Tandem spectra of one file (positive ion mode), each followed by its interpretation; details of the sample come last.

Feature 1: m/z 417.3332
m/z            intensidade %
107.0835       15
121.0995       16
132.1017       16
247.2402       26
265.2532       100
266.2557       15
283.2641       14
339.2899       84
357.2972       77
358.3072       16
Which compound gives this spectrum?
Small ions: 132.1017 C6H14NO2+. Formula: undetermined. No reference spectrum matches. RT = 9.9 min

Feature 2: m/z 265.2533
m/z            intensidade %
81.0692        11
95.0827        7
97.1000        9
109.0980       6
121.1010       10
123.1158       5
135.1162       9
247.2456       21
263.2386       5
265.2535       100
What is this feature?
Small ions: 135.1162 C10H15+, 123.1158 C9H15+, 121.1010 C9H13+, 81.0692 C6H9+. Formula: undetermined. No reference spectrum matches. RT = 9.9 min

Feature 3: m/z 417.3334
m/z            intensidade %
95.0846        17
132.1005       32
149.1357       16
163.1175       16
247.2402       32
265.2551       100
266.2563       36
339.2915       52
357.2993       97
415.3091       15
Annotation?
Small ions: 95.0846 C7H11+. Formula: undetermined. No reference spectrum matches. RT = 9.9 min

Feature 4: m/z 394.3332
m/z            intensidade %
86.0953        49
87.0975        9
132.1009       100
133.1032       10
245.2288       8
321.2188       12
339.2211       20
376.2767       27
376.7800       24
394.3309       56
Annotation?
Ion C24H44NO3+, likely [M+H]+ of C24H43NO3; structure open. Class: Carboxylic acids and derivatives. This scan alone may not settle the call. (p = 0.71). RT = 9.9 min.
Annotated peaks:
  86.0953 = C5H12N+
  132.1009 = C6H14NO2+
  394.3309 = C24H44NO3+ (precursor)

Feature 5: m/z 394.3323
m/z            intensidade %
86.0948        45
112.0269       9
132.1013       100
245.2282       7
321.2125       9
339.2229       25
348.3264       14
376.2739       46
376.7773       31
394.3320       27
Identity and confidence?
The ion is C24H44NO3+. This scan alone may not settle the call. Some main peaks are unassigned, so the spectrum may be mixed. RT = 9.9 min

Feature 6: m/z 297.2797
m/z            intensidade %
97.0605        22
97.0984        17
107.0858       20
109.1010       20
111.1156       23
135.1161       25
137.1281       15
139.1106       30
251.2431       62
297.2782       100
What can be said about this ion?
The ion is C19H37O2+. RT = 9.9 min

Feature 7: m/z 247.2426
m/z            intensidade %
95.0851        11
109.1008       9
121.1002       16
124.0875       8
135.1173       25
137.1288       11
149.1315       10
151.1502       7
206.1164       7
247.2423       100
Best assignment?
The ion is C18H31+. May be an in-source fragment. RT = 9.9 min

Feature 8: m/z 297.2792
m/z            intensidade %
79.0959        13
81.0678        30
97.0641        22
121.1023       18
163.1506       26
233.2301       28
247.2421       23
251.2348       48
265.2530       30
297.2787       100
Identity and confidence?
The ion is C19H37O2+. RT = 10.0 min

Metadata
Organism or sample type: Mus musculus
Mass spectrometer: maXis
Preparation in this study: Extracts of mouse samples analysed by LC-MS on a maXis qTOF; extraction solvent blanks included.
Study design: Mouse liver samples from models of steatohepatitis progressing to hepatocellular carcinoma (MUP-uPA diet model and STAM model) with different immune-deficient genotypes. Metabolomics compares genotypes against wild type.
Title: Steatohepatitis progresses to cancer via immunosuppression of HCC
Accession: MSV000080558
